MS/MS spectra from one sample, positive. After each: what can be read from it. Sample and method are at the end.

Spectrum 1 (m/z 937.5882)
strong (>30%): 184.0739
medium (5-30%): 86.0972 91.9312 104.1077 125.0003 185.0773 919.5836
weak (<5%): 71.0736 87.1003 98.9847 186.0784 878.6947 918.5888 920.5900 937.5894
Ion formula probably C50H86N2O12P+. Likely class: Glycerophospholipids. RT 841 s.
Assigned peaks: m/z 86.0972 C5H12N+ | m/z 104.1077 C5H14NO+ | m/z 125.0003 C2H6O4P+ | m/z 919.5836 C50H84N2O11P+ (loss of H2O) | m/z 937.5894 precursor

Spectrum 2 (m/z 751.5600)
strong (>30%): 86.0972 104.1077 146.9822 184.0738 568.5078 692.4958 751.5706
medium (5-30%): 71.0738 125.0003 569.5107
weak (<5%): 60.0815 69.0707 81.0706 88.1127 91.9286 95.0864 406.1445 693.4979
Low-mass fragments fit 104.1077 C5H14NO+, 88.1127 C5H14N+, 86.0972 C5H12N+, 69.0707 C5H9+. Formula: undetermined. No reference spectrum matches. RT 737 s.

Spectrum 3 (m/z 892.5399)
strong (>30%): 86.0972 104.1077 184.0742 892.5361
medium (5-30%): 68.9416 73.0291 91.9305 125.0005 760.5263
Low-mass fragments fit 104.1077 C5H14NO+, 86.0972 C5H12N+, 73.0291 C3H5O2+. Formula: undetermined. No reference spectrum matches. RT 352 s.

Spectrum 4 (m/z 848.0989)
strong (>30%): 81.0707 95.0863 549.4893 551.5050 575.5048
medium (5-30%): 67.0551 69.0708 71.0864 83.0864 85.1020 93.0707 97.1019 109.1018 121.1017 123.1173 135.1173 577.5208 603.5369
Low-mass fragments fit 135.1173 C10H15+, 123.1173 C9H15+, 121.1017 C9H13+, 109.1018 C8H13+, 97.1019 C7H13+, 95.0863 C7H11+, 93.0707 C7H9+, 85.1020 C6H13+, 83.0864 C6H11+, 81.0707 C6H9+, 71.0864 C5H11+, 69.0708 C5H9+, 67.0551 C5H7+. Formula: undetermined. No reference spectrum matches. RT 989 s.

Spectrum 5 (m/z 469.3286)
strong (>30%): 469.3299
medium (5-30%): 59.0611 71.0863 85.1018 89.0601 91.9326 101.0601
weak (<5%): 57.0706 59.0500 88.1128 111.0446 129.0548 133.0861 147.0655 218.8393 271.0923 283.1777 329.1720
Low-mass fragments fit 89.0601 C4H9O2+, 88.1128 C5H14N+, 85.1018 C6H13+, 71.0863 C5H11+, 59.0611 C2H7N2+, 59.0500 C3H7O+, 57.0706 C4H9+. Formula: undetermined. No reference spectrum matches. RT 669 s.

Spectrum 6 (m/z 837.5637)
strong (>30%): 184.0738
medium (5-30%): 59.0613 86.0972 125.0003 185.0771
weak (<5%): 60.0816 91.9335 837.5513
Low-mass fragments fit 86.0972 C5H12N+, 59.0613 C2H7N2+. Formula: undetermined. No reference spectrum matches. RT 510 s.

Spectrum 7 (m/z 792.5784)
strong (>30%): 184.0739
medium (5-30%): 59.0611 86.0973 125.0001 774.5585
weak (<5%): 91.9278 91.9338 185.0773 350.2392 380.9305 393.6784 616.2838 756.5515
Low-mass fragments fit 86.0973 C5H12N+, 59.0611 C2H7N2+. Formula: undetermined. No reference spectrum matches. RT 383 s.

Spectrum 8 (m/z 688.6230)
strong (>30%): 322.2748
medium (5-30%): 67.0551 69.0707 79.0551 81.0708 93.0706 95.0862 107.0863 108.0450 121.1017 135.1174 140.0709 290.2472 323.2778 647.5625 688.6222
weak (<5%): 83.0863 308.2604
A weak lead: Cer 42:1;O3, C42H83NO4, [M+Na]+. Another ion of the same compound would help confirm this. RT 891 s.
Assigned peaks: m/z 67.0551 C5H7+ | m/z 69.0707 C5H9+ | m/z 79.0551 C6H7+ | m/z 81.0708 C6H9+ | m/z 83.0863 C6H11+ | m/z 93.0706 C7H9+ | m/z 95.0862 C7H11+ | m/z 107.0863 C8H11+ | m/z 108.0450 C6H6NO+ | m/z 121.1017 C9H13+ | m/z 135.1174 C10H15+ | m/z 140.0709 C7H10NO2+ | m/z 290.2472 C17H33NNaO+ | m/z 308.2604 C19H34NO2+ | m/z 688.6222 precursor

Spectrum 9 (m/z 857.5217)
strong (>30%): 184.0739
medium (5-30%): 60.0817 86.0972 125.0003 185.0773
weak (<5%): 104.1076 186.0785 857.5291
Low-mass fragments fit 86.0972 C5H12N+, 60.0817 C3H10N+. Formula: undetermined. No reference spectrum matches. RT 720 s.

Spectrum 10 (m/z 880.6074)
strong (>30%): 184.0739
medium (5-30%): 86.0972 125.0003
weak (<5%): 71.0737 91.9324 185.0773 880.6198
Ion formula probably C49H87NO10P+. RT 774 s.
Assigned peaks: m/z 86.0972 C5H12N+ | m/z 125.0003 C2H6O4P+ | m/z 880.6198 precursor

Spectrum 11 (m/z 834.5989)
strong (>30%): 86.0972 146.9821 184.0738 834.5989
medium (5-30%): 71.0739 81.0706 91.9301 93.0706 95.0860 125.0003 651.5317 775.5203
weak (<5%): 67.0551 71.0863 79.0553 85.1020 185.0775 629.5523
Low-mass fragments fit 95.0860 C7H11+, 93.0706 C7H9+, 86.0972 C5H12N+, 81.0706 C6H9+. Formula: undetermined. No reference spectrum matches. RT 805 s.

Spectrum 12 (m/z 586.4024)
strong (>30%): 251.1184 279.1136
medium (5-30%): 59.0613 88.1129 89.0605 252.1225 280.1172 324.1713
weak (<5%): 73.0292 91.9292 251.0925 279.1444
Low-mass fragments fit 89.0605 C4H9O2+, 88.1129 C5H14N+, 59.0613 C2H7N2+. Formula: undetermined. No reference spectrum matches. RT 343 s.

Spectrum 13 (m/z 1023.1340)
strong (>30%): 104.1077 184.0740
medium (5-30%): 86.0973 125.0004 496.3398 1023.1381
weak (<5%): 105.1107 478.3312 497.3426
Low-mass fragments fit 104.1077 C5H14NO+, 86.0973 C5H12N+. Formula: undetermined. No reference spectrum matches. RT 232 s.

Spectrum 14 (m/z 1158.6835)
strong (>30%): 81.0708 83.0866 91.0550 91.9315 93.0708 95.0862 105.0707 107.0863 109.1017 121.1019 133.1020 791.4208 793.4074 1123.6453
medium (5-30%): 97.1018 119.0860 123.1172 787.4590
Low-mass fragments fit 133.1020 C10H13+, 123.1172 C9H15+, 121.1019 C9H13+, 119.0860 C9H11+, 109.1017 C8H13+, 107.0863 C8H11+, 105.0707 C8H9+, 97.1018 C7H13+, 95.0862 C7H11+, 93.0708 C7H9+, 91.0550 C7H7+, 83.0866 C6H11+, 81.0708 C6H9+. Formula: undetermined. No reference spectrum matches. RT 841 s.

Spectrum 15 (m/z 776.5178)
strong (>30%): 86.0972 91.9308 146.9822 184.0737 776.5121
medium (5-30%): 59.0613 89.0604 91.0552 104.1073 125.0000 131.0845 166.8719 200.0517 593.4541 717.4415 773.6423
The ion is C42H76NNaO8P+. This scan alone may not settle the call. RT 630 s.
Assigned peaks: m/z 86.0972 C5H12N+ | m/z 91.0552 C7H7+ | m/z 104.1073 C5H14NO+ | m/z 146.9822 C2H5NaO4P+

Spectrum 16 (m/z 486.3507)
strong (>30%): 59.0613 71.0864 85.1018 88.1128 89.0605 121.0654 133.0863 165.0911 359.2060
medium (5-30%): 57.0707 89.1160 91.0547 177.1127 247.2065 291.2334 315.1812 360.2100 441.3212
Ion formula probably C27H49O7+. What was isolated is the M+1 isotope of that ion. RT 208 s.

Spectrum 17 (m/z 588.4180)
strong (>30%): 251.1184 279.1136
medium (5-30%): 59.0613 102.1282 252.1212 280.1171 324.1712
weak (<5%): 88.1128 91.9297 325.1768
Low-mass fragments fit 102.1282 C6H16N+, 59.0613 C2H7N2+. Formula: undetermined. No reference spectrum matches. RT 412 s.

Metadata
Organism: Homo sapiens
Mass spectrometer: Q-Exactive
Preparation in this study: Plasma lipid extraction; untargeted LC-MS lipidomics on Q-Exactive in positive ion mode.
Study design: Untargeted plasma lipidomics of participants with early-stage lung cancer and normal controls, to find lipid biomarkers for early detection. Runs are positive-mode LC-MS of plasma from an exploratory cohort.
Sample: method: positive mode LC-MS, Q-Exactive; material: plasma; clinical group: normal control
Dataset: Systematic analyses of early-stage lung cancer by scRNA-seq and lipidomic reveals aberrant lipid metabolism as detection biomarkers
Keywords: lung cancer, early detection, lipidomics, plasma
